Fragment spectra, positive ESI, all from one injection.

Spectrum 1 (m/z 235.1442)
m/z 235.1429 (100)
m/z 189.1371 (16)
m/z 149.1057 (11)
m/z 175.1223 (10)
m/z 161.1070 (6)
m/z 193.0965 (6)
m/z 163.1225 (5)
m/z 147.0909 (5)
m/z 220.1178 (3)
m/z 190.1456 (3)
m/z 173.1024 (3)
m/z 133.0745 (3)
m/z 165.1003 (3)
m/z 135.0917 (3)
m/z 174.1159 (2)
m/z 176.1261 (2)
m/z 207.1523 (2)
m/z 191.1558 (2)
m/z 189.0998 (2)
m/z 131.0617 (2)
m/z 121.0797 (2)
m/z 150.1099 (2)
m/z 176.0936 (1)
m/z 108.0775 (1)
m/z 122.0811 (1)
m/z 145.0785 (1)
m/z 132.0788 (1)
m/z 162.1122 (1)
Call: Ion formula C13H19N2O2+; adduct and structure open. This scan alone may not settle the call. tR 140 s.

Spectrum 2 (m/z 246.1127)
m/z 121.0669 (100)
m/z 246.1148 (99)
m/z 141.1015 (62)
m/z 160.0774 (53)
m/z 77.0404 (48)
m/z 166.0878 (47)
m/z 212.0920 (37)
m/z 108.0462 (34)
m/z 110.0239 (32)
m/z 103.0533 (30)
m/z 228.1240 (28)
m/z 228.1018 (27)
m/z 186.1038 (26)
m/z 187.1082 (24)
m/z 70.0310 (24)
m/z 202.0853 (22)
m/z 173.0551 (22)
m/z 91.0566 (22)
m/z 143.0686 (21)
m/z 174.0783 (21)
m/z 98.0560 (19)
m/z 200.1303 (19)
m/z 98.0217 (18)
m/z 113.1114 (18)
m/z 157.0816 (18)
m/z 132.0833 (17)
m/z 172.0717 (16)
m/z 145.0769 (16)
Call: Tentative composition C14H16NO3+. Some main peaks are unassigned, so the spectrum may be mixed. tR 140 s.

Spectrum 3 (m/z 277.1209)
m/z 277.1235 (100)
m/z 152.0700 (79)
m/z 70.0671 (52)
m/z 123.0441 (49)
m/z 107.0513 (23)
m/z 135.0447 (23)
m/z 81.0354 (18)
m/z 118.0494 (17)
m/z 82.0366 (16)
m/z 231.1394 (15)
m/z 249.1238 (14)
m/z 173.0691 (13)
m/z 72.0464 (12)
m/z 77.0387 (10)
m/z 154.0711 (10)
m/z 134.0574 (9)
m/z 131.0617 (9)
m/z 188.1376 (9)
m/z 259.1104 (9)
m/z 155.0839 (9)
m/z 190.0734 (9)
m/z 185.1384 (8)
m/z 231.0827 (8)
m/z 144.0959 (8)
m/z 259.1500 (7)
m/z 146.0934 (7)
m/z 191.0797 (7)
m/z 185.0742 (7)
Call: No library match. Formula: undetermined. Losses from the precursor: H2O to 259.1104. Fragments with one fitting formula: 118.0494 C4H8NO3+, 77.0387 C6H5+. tR 140 s.

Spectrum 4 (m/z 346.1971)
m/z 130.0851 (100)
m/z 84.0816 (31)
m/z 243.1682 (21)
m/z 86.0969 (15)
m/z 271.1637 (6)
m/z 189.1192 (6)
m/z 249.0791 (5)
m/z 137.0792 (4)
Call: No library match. Formula: undetermined. Fragments with one fitting formula: 86.0969 C5H12N+, 84.0816 C5H10N+. tR 140 s.

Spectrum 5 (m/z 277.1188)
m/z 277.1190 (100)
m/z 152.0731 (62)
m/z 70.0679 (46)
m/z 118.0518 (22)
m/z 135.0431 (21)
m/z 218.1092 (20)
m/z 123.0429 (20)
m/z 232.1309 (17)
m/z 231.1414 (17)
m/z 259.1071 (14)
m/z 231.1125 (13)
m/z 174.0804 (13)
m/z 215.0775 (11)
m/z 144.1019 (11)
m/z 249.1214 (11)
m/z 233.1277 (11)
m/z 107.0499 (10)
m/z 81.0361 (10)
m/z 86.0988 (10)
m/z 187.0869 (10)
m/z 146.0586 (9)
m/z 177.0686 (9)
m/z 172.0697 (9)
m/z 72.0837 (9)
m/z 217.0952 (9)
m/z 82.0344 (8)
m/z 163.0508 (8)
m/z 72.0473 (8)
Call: Tentative composition C14H17N2O4+. tR 140 s.

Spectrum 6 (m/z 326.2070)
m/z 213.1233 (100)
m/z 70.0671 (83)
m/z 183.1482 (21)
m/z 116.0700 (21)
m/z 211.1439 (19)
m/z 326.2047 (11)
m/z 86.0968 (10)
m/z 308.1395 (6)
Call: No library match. Formula: undetermined. Fragments with one fitting formula: 116.0700 C5H10NO2+, 86.0968 C5H12N+. tR 143 s.

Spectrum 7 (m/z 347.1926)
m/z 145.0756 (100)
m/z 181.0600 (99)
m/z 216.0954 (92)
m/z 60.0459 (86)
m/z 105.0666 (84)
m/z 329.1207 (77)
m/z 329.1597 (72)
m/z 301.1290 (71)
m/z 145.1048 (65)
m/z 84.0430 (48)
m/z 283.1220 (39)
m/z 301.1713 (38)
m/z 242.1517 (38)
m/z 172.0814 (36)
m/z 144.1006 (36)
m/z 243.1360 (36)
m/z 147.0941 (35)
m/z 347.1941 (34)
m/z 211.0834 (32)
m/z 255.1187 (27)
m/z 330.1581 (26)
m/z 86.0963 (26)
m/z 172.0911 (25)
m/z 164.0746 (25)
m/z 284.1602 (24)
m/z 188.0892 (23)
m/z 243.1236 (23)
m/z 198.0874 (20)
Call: Tentative composition C14H27N4O6+. This scan alone may not settle the call. tR 143 s.
Peaks:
- 86.0963: C5H12N+
- 105.0666: C3H9N2O2+
- 145.0756: C9H9N2+
- 181.0600: C8H9N2O3+ (loss of C6H18N2O3)
- 198.0874: C8H12N3O3+ (loss of C6H15NO3)
- 211.0834: C10H13NO4+•
- 243.1360: C11H19N2O4+ (loss of C3H8N2O2)
- 284.1602: C13H22N3O4+ (loss of CH5NO2)
- 301.1290: C12H19N3O6+•
- 329.1597: C14H23N3O6+•
- 347.1941: precursor

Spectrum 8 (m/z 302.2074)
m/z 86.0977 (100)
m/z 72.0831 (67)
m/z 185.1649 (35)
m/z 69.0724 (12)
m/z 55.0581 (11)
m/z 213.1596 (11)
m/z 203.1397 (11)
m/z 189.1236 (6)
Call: [M+H]+ of C14H27N3O4; a weak lead is Ile-Val-Ala, CCC(C)C(N)C(=O)NC(C(=O)NC(C)C(=O)O)C(C)C or something close to it. Likely class: Polypeptides. tR 144 s.
Candidates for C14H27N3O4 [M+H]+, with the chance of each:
- Ile-Val-Ala, CCC(C)C(N)C(=O)NC(C(=O)NC(C)C(=O)O)C(C)C, p=0.24
- Val-Ile-Ala, CCC(C)C(NC(=O)C(N)C(C)C)C(=O)NC(C)C(=O)O, p=0.04
- Leu-Val-Ala, CC(C)CC(N)C(=O)NC(C(=O)NC(C)C(=O)O)C(C)C, p=0.03
- something else, p=0.69
Peaks:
- 86.0977: C5H12N+
- 185.1649: C10H21N2O+ (loss of C4H7NO3)
- 189.1236: C8H17N2O3+ (loss of C6H11NO)
- 203.1397: C9H19N2O3+ (loss of C5H9NO)
- 213.1596: C11H21N2O2+ (loss of C3H7NO2)

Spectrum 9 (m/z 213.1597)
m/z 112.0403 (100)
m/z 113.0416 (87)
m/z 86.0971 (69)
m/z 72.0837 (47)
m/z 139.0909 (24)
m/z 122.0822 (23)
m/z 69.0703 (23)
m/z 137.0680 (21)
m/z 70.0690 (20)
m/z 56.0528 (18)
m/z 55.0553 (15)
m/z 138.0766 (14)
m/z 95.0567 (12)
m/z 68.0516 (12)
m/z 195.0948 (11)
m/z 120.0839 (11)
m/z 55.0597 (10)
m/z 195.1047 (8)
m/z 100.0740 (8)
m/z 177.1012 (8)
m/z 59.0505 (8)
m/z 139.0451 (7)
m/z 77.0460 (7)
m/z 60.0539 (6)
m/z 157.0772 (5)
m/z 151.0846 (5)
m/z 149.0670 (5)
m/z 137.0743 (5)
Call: Tentative composition C11H21N2O2+. Some main peaks are unassigned, so the spectrum may be mixed. tR 145 s.

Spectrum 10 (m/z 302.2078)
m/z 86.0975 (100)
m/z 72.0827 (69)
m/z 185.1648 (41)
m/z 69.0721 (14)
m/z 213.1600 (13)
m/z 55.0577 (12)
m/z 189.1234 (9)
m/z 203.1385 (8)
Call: [M+H]+ of C14H27N3O4; a weak lead is Ile-Val-Ala, CCC(C)C(N)C(=O)NC(C(=O)NC(C)C(=O)O)C(C)C or something close to it. Likely class: Polypeptides. tR 145 s.
Candidates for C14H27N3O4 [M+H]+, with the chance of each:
- Ile-Val-Ala, CCC(C)C(N)C(=O)NC(C(=O)NC(C)C(=O)O)C(C)C, p=0.24
- Val-Ile-Ala, CCC(C)C(NC(=O)C(N)C(C)C)C(=O)NC(C)C(=O)O, p=0.04
- Leu-Val-Ala, CC(C)CC(N)C(=O)NC(C(=O)NC(C)C(=O)O)C(C)C, p=0.03
- something else, p=0.69
Peaks:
- 86.0975: C5H12N+
- 185.1648: C10H21N2O+ (loss of C4H7NO3)
- 189.1234: C8H17N2O3+ (loss of C6H11NO)
- 203.1385: C9H19N2O3+ (loss of C5H9NO)
- 213.1600: C11H21N2O2+ (loss of C3H7NO2)

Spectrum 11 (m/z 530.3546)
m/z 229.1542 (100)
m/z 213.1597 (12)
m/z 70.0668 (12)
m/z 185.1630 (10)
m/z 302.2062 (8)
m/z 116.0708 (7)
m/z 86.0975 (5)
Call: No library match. Formula: undetermined. Fragments with one fitting formula: 116.0708 C5H10NO2+, 86.0975 C5H12N+. tR 145 s.

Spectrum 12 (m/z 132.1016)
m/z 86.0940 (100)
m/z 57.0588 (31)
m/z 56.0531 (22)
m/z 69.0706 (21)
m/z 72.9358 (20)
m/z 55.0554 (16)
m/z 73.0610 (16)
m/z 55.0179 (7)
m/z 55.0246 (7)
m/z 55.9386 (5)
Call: Ion formula C6H14NO2+; adduct and structure open. This scan alone may not settle the call. tR 146 s.

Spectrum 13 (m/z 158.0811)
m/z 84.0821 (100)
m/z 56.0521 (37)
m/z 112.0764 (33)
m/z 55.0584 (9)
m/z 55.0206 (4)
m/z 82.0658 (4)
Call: Likely formula C7H11NO3 ([M+H]+, ion C7H12NO3+). tR 146 s.
Peaks:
- 82.0658: C5H8N+ (loss of C2H4O3)
- 84.0821: C5H10N+ (loss of C2H2O3)
- 112.0764: C6H10NO+ (loss of CH2O2)

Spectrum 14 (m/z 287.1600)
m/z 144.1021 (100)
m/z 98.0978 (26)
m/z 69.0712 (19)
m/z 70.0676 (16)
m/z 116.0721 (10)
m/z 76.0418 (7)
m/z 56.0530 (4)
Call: Likely formula C13H22N2O5 ([M+H]+, ion C13H23N2O5+). Likely class: Carboxylic acids and derivatives. This scan alone may not settle the call. tR 146 s.
Peaks:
- 98.0978: C6H12N+ (loss of C7H11NO5)
- 144.1021: C7H14NO2+ (loss of C6H9NO3)

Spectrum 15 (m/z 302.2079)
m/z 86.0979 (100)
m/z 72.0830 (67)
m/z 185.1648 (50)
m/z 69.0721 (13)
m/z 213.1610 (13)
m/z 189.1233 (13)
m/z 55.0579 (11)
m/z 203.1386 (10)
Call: Tentative composition C14H28N3O4+. This scan alone may not settle the call. Some main peaks are unassigned, so the spectrum may be mixed. tR 146 s.

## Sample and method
Source given for the study: vinegar
Mass spectrometer: Agilent 5977B,  TripleTOF5600
This injection: material: commercial vinegar
Title: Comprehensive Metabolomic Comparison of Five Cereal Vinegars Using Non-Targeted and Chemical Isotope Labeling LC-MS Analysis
Tags: GC-MS, LC-MS
